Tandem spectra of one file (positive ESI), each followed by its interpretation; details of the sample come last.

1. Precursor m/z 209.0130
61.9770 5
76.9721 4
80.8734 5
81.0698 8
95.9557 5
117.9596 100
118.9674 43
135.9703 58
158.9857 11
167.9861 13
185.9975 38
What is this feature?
Likely inorganic or metal-containing ion. It comes off at 18.6 min.

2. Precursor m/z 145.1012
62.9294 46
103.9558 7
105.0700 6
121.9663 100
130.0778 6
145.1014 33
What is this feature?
Ion formula C11H13+; adduct and structure open. May be an in-source fragment. Some main peaks are unassigned, so the spectrum may be mixed. It comes off at 18.6 min.

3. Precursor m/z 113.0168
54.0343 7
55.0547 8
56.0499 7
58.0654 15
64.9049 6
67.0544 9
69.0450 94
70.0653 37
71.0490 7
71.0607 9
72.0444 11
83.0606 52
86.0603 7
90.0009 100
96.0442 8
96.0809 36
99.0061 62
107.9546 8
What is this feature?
Fragments with one fitting formula: 54.0343 C3H4N+. No formula scored well. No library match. It comes off at 18.7 min.

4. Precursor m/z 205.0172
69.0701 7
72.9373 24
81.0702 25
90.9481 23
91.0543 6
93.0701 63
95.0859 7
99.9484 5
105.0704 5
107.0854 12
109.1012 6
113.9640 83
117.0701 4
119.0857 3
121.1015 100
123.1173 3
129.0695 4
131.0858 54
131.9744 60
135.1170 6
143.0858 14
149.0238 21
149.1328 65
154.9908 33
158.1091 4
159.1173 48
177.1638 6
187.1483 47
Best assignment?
Likely iron adduct ion: FeC7H9N4+. This scan alone may not settle the call. It comes off at 18.9 min.

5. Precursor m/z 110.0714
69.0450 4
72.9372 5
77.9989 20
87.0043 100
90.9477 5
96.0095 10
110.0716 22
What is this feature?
Ion formula probably C5H8N3+. This scan alone may not settle the call. Some main peaks are unassigned, so the spectrum may be mixed. It comes off at 18.9 min.

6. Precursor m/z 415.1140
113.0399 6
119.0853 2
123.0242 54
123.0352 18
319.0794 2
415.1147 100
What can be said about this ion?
Likely formula C26H16F2O3 ([M+H]+, ion C26H17F2O3+). Class: Benzene and substituted derivatives. It comes off at 18.8 min.
Peak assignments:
- 113.0399: C6H6FO+
- 123.0242: C7H4FO+
- 415.1147: C26H17F2O3+ precursor
Candidates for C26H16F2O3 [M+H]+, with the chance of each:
- 49% O=C(c1ccc(F)cc1)c1ccc(Oc2ccc(C(=O)c3ccc(F)cc3)cc2)cc1
- 5% O=C(c1ccc(Oc2ccc(C(=O)c3cccc(F)c3)cc2)cc1)c1cccc(F)c1
- 46% other

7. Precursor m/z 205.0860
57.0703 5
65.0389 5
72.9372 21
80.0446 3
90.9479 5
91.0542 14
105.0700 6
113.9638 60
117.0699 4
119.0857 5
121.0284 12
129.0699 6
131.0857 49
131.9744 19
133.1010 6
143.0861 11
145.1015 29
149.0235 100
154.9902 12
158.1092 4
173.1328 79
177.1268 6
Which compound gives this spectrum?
Ion formula probably C12H13O3+. It comes off at 18.7 min.
Peak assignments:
- 57.0703: C4H9+
- 65.0389: C5H5+
- 91.0542: C7H7+
- 105.0700: C8H9+
- 117.0699: C9H9+ (C3H4O3 lost)
- 119.0857: C9H11+ (C3H2O3 lost)
- 121.0284: C7H5O2+ (C5H8O lost)
- 129.0699: C10H9+ (C2H4O3 lost)
- 131.0857: C10H11+ (C2H2O3 lost)
- 133.1010: C10H13+ (C2O3 lost)
- 143.0861: C11H11+ (CH2O3 lost)
- 149.0235: C8H5O3+ (C4H8 lost)
Candidates, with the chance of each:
- 8% c1ccc(C2OC2CC23CC(O2)O3)cc1 as [M+H]+
- 7% Monobutyl phthalate, CCCCOC(=O)c1ccccc1C(=O)O as [M+H-H2O]+
- 85% other

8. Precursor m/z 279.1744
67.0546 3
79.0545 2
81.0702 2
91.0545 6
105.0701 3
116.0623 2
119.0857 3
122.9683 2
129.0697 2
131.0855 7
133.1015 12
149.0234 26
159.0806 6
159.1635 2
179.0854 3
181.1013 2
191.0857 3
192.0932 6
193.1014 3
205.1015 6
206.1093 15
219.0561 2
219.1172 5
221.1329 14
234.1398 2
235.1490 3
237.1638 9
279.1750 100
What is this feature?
Ion formula C20H23O+; adduct and structure open. May be an in-source fragment. It comes off at 18.8 min.
Peak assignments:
- 67.0546: C5H7+
- 79.0545: C6H7+
- 81.0702: C6H9+
- 91.0545: C7H7+
- 105.0701: C8H9+
- 119.0857: C9H11+
- 129.0697: C10H9+
- 131.0855: C10H11+
- 133.1015: C10H13+
- 159.0806: C11H11O+
- 179.0854: C14H11+
- 181.1013: C14H13+ (C6H10O lost)
- 191.0857: C15H11+ (C5H12O lost)
- 192.0932: C15H12+•
- 193.1014: C15H13+ (C5H10O lost)
- 205.1015: C16H13+ (C4H10O lost)
- 206.1093: C16H14+•
- 219.1172: C17H15+ (C3H8O lost)
- 221.1329: C17H17+ (C3H6O lost)
- 235.1490: C18H19+ (C2H4O lost)
- 237.1638: C18H21+ (C2H2O lost)
- 279.1750: C20H23O+ precursor

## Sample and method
Source: Camellia sinensis
Mass spectrometer: Thermo Q-Exactive Focus
This injection: time: 2 years storage; material: dark tea leaves; factory: Yunnan Menghai Tea Factory; treatment: Pu-erh tea
Dataset: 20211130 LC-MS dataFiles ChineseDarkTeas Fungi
Keywords: Chinese dark teas, fungi
